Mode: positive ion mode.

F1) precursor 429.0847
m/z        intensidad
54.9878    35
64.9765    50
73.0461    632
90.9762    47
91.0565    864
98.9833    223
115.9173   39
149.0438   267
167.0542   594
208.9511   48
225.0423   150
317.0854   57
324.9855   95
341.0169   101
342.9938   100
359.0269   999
Likely siloxane background ion. Confidence 0.95. Retention time: 13.5 min.

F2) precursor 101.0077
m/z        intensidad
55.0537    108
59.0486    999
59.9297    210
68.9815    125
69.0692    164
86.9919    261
Probably not a sample metabolite as such: magnesium adduct ion, MgC2H5O3+. A better scan would help confirm this. Confidence 0.95. Retention time: 13.5 min.

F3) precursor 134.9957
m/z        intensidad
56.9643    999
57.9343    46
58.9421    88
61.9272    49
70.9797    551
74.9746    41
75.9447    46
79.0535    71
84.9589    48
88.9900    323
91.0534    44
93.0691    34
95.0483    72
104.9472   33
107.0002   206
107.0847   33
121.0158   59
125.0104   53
Probably not a sample metabolite as such: calcium adduct ion, CaC2H7O4+. Confidence 0.93. Retention time: 13.5 min.

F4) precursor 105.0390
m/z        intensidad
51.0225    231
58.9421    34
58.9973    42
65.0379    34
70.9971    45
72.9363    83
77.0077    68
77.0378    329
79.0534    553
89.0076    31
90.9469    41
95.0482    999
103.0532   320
Unassigned. Retention time: 13.5 min.

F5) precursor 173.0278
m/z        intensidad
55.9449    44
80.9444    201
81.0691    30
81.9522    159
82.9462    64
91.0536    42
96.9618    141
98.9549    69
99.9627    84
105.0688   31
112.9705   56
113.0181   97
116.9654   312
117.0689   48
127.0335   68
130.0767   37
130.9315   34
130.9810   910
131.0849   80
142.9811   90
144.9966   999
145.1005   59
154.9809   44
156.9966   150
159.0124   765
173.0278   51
Likely inorganic or metal-containing ion. A better scan would help confirm this. Confidence 0.78. Retention time: 13.5 min.

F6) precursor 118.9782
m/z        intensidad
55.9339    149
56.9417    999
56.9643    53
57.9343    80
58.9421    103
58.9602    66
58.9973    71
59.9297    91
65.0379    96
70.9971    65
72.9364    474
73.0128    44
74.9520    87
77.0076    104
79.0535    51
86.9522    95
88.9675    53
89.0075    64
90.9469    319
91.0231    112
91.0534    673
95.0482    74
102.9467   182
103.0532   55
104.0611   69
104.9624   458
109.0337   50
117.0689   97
Probably not a sample metabolite as such: iron adduct ion, FeC2H7O2+. Confidence 0.97. Retention time: 13.6 min.

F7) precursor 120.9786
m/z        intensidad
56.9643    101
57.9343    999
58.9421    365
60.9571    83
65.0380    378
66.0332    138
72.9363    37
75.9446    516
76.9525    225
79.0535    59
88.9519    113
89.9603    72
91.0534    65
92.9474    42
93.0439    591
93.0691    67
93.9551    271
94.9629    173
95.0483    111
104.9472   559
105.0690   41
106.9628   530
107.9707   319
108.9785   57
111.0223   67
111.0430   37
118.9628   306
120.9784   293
Likely inorganic or metal-containing ion. Confidence 0.80. Retention time: 13.6 min.

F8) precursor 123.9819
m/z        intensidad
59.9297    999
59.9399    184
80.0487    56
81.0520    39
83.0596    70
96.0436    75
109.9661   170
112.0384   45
No confident match or formula. Retention time: 13.6 min.

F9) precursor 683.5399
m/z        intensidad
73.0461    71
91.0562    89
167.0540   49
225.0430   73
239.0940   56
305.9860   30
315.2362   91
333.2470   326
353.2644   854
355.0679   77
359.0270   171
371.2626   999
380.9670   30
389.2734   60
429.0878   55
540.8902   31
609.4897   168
The ion is C38H76NaO8+. Much of the strong signal is not assigned to this ion. Retention time: 13.6 min.

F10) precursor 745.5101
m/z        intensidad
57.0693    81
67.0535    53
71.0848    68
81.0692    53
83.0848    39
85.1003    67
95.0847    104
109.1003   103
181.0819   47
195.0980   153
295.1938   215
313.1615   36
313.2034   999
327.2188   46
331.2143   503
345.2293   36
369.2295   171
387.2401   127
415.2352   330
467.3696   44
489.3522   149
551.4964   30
Fragments with one fitting formula: 109.1003 C8H13+, 95.0847 C7H11+, 85.1003 C6H13+, 81.0692 C6H9+, 71.0848 C5H11+, 67.0535 C5H7+, 57.0693 C4H9+. Retention time: 13.6 min.

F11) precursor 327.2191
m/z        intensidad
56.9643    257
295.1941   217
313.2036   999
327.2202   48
Formula candidates: C16H31N4OS+, score 0.23. Retention time: 13.6 min.

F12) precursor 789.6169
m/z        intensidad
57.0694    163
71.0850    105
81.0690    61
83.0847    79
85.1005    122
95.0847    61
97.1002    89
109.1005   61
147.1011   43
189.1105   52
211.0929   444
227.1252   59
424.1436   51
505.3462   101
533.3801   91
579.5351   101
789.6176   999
Fragments with one fitting formula: 147.1011 C7H15O3+, 109.1005 C8H13+, 97.1002 C7H13+, 95.0847 C7H11+, 85.1005 C6H13+, 83.0847 C6H11+, 81.0690 C6H9+, 71.0850 C5H11+, 57.0694 C4H9+. Retention time: 13.6 min.

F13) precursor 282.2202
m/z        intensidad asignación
55.0538    604        C4H7+
57.0694    999        C4H9+
58.0728    151
67.0536    400        C5H7+
69.0692    881        C5H9+
70.0728    210
71.0486    194
71.0848    481        C5H11+
79.0538    139        C6H7+
81.0691    532        C6H9+
83.0488    149
83.0847    636        C6H11+
84.0884    158
85.1005    165        C6H13+
93.0690    259        C7H9+
95.0847    496        C7H11+
97.0639    250
97.1003    420        C7H13+
107.0848   205        C8H11+
109.1002   366        C8H13+
121.1000   225        C9H13+
134.0955   519        C9H12N+
135.0986   332
135.1160   186        C10H15+
212.1377   164
254.9616   236
268.9772   400
270.9923   398
Tentative composition C20H28N+. Confidence 0.81. Retention time: 13.7 min.

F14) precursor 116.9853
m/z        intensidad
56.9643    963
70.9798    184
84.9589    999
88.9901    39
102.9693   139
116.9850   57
Likely inorganic or metal-containing ion. Confidence 0.80. Retention time: 13.7 min.

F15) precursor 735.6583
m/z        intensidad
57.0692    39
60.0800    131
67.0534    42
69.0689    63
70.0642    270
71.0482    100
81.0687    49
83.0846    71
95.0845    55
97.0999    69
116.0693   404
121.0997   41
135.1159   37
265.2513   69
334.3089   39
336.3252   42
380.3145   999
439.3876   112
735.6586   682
Formula candidates: C45H87N2O5+, score 0.37. Fragments with one fitting formula: 116.0693 C5H10NO2+, 97.0999 C7H13+, 95.0845 C7H11+, 83.0846 C6H11+, 70.0642 C4H8N+, 69.0689 C5H9+, 60.0800 C3H10N+. Retention time: 13.7 min.

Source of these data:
MS platform: Orbitrap Fusion Lumos
This injection: method: C18 HSS T3, positive mode; run type: blank
Project: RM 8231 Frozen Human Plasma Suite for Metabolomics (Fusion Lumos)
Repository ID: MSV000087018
